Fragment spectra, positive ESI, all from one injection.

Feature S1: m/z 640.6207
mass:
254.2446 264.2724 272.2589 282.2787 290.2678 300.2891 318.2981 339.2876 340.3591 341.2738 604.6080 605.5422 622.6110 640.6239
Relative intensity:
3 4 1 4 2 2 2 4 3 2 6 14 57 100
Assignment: A weak lead: Cer 40:0;O3, C40H81NO4, [M+H]+. Eluted at 8.2 min.
Peak formulas, by exact mass: 640.6239: C40H82NO4+ precursor; 622.6110: C40H80NO3+ (loss of H2O); 340.3591: C22H46NO+; 339.2876: C21H39O3+; 282.2787: C18H36NO+

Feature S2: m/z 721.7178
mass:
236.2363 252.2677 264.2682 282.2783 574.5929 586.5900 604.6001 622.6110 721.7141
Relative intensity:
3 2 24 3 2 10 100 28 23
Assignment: Ranked ion formulas (unconfirmed): C46H93N2O3+, score 0.37. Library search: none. Eluted at 8.4 min.

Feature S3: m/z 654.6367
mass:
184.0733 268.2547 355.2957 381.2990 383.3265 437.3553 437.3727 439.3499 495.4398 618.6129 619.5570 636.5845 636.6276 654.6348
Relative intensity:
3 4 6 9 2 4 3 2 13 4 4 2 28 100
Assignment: A weak lead: Cer 41:0;O3, C41H83NO4, [M+H]+. Eluted at 8.5 min.

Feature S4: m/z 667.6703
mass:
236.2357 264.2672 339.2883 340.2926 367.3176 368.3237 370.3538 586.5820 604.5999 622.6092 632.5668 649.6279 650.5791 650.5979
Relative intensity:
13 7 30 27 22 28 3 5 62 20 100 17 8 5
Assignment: Tentative composition C42H87N2O3+. This ion alone may not settle the call. Eluted at 8.5 min.

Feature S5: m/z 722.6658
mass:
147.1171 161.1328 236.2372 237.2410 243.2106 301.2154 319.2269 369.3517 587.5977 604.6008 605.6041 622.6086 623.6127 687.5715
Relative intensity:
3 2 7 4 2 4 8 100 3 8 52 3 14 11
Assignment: Tentative composition C45H88NO5+. Eluted at 8.5 min.
Peak formulas, by exact mass: 623.6127: C44H79O+ (loss of CH9NO4); 605.6041: C44H77+; 604.6008: C40H78NO2+; 369.3517: C27H45+; 319.2269: C20H31O3+; 301.2154: C20H29O2+; 236.2372: C16H30N+

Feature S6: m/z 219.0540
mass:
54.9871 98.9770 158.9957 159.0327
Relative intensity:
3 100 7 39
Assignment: Reads as metal adduct ion. Eluted at 8.5 min.

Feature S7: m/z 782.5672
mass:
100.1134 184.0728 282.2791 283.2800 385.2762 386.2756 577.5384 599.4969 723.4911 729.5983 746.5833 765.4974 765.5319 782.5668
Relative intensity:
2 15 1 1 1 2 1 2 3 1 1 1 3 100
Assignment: A weak lead: PC 36:4, C44H80NO8P, [M+H]+. Eluted at 8.5 min.
Peak formulas, by exact mass: 782.5668: C44H81NO8P+ precursor; 723.4911: C41H72O8P+ (loss of C3H9N); 282.2791: C18H36NO+; 184.0728: C5H15NO4P+

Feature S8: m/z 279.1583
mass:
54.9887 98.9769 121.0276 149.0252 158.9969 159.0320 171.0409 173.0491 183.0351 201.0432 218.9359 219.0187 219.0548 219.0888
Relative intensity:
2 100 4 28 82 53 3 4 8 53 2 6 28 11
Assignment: Likely calcium adduct ion: CaC10H27N2O4+. Eluted at 8.5 min.

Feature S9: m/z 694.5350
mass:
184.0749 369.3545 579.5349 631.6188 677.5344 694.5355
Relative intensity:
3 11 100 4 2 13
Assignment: Tentative composition C37H77NO8P+. This ion alone may not settle the call. Eluted at 8.5 min.

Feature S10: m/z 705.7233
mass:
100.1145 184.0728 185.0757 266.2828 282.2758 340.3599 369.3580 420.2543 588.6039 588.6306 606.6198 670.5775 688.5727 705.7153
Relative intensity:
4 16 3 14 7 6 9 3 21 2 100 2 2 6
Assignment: Ranked ion formulas (unconfirmed): C46H93N2O2+, score 0.32. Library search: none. Eluted at 8.6 min.

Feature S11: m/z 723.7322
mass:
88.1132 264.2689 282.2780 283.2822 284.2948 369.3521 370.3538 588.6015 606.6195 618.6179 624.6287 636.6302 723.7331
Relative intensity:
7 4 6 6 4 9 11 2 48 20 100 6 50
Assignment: Ranked ion formulas (unconfirmed): C46H95N2O3+, score 0.42. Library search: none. Eluted at 8.6 min.

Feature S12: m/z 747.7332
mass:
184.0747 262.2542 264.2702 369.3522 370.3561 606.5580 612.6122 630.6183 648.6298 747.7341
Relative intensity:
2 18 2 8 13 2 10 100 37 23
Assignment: A weak lead: Cer 48:3;O2, C48H91NO3, [M+NH4]+. Eluted at 8.6 min.
Peak formulas, by exact mass: 747.7341: C48H95N2O3+ precursor; 648.6298: C42H82NO3+ (loss of C6H13N); 630.6183: C42H80NO2+; 369.3522: C27H45+; 262.2542: C18H32N+

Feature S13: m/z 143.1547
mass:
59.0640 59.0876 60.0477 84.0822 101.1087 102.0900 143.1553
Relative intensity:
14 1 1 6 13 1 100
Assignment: Tentative composition C8H19N2+. This scan alone may not settle the call. Eluted at 8.6 min.

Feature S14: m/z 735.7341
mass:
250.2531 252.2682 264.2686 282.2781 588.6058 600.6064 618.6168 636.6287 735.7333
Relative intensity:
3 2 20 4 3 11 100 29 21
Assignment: A weak lead: Cer 47:2;O2, C47H91NO3, [M+NH4]+. Eluted at 8.6 min.
Peak formulas, by exact mass: 735.7333: C47H95N2O3+ precursor; 636.6287: C41H82NO3+ (loss of C6H13N); 618.6168: C41H80NO2+; 264.2686: C18H34N+

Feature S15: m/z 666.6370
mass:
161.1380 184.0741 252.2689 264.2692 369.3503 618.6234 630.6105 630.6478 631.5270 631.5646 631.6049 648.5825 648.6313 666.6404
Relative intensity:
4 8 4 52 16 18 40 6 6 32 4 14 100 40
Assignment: Likely the lipid Cer 42:1;O3 (C42H83NO4, [M+H]+). This scan alone may not settle the call. Eluted at 8.7 min.
Peak formulas, by exact mass: 666.6404: C42H84NO4+ precursor; 648.6313: C42H82NO3+ (loss of H2O); 264.2692: C18H34N+

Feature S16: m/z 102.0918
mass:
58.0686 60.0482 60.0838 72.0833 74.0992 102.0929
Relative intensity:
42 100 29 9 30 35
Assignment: Tentative composition C5H12NO+. Eluted at 8.7 min.

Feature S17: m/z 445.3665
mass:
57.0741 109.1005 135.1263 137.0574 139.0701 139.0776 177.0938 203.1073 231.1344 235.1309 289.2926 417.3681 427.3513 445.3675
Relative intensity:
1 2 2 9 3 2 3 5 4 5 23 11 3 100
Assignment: Tentative composition C29H49O3+. This scan alone may not settle the call. Eluted at 8.7 min.

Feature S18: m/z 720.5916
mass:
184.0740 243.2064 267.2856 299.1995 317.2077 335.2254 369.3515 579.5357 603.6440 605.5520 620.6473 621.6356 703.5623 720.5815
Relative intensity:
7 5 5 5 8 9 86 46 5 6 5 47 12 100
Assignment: [M+NH4]+ of C47H74O4; best candidate, uncertain: CCCCCC(O)C=CC1C(=O)C=CC1CC=CCCCC(=O)OC1CCC2(C)C(=CCC3C2CCC2(C)C(C(C)CCCC(C)C)CCC32)C1. Class: Steroids and steroid derivatives. Eluted at 8.7 min.
Ranked candidates for C47H74O4 [M+NH4]+: CCCCCC(O)C=CC1C(=O)C=CC1CC=CCCCC(=O)OC1CCC2(C)C(=CCC3C2CCC2(C)C(C(C)CCCC(C)C)CCC32)C1, p=53%; something else, p=47%
Peak formulas, by exact mass: 703.5623: C47H75O4+ (loss of NH3); 605.5520: C39H73O4+; 579.5357: C37H71O4+; 369.3515: C27H45+; 335.2254: C23H29NO+•; 299.1995: C20H27O2+

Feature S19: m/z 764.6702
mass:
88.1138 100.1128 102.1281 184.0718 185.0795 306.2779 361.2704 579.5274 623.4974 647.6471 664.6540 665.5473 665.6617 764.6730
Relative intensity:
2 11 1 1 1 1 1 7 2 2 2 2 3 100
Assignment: Low-mass fragments fit 102.1281 C6H16N+, 100.1128 C6H14N+. No confident formula. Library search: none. Eluted at 8.8 min.

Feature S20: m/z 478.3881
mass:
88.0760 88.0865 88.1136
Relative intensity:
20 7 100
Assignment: Tentative composition C29H52NO4+. This scan alone may not settle the call. Much of the strong signal is not assigned to this ion. Eluted at 8.8 min.

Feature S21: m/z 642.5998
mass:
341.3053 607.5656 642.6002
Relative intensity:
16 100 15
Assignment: Tentative composition C39H80NO5+. Eluted at 8.8 min.
Peak formulas, by exact mass: 642.6002: C39H80NO5+ precursor; 607.5656: C39H75O4+ (loss of H2O + NH3); 341.3053: C21H41O3+

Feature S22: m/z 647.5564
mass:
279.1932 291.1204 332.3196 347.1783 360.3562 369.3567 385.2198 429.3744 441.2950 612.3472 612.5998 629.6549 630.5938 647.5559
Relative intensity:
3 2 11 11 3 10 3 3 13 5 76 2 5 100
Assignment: Tentative composition C39H76NaO5+. Eluted at 8.8 min.

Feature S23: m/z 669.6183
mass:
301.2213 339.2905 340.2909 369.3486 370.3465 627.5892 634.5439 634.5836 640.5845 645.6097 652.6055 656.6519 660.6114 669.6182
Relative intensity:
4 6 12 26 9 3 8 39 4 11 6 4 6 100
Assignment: Tentative composition C43H82NaO3+. This ion alone may not settle the call. Eluted at 8.9 min.

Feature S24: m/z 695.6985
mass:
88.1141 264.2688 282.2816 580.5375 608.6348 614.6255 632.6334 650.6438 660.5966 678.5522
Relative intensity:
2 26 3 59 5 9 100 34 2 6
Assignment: Tentative composition C44H91N2O3+. Eluted at 8.9 min.
Peak formulas, by exact mass: 650.6438: C42H84NO3+ (loss of C2H7N); 632.6334: C42H82NO2+ (loss of C2H9NO); 614.6255: C42H80NO+ (loss of C2H11NO2); 608.6348: C40H82NO2+ (loss of C4H9NO); 264.2688: C18H34N+

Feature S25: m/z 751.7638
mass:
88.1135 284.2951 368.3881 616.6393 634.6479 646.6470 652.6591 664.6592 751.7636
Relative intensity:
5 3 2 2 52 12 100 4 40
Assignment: Ranked ion formulas (unconfirmed): C48H99N2O3+, score 0.33. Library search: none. Eluted at 9.0 min.

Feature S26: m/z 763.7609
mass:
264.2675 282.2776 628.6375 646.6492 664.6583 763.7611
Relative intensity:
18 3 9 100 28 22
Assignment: Ion C49H99N2O3+, likely [M+NH4]+ of C49H95NO3; structure open. Eluted at 9.1 min.
Peak formulas, by exact mass: 763.7611: C49H99N2O3+ precursor; 664.6583: C43H86NO3+ (loss of C6H13N); 646.6492: C43H84NO2+; 264.2675: C18H34N+

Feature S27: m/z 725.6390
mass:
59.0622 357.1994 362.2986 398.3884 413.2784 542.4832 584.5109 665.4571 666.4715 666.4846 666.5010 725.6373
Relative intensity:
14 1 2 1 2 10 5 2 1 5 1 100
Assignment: Ion formula C43H85N2O6+; adduct and structure open. This ion alone may not settle the call. Eluted at 9.1 min.

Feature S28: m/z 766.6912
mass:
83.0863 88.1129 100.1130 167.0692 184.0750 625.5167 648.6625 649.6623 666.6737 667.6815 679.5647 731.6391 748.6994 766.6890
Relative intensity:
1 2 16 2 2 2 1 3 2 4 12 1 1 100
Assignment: Low-mass fragments fit 100.1130 C6H14N+, 88.1129 C5H14N+, 83.0863 C6H11+. No confident formula. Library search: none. Eluted at 9.1 min.

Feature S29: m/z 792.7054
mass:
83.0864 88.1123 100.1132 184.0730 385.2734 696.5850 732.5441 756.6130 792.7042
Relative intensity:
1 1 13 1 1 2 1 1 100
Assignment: Tentative composition C49H94NO6+. This scan alone may not settle the call. Eluted at 9.1 min.

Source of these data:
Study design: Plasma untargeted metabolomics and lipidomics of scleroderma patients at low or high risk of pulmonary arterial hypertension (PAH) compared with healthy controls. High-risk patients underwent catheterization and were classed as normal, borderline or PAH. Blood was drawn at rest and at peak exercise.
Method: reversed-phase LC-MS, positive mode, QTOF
Run type: pooled QC
Dataset: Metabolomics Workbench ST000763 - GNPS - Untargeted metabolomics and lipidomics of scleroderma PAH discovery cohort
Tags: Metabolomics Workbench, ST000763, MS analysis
